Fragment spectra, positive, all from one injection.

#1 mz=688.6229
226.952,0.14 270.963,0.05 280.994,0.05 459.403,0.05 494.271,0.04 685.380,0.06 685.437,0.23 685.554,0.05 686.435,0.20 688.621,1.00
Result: Best ion formula, uncertain: C42H83NNaO4+. Another ion of the same compound would help confirm this. Elutes at 12.0 min.

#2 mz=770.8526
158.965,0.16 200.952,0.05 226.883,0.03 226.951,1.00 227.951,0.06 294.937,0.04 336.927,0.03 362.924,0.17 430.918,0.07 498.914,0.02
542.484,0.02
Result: Reads as salt cluster ion (C11H7O18F6Na10+). A better scan would help confirm this. Estimated probability 0.80. Elutes at 12.3 min.

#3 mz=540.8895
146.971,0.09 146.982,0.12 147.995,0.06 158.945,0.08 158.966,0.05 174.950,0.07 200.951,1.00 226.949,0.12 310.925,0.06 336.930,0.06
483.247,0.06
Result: Reads as inorganic or metal-containing ion. Estimated probability 0.80. Elutes at 12.3 min.

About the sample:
Source given for the study: animalia
MS platform: maXis
Preparation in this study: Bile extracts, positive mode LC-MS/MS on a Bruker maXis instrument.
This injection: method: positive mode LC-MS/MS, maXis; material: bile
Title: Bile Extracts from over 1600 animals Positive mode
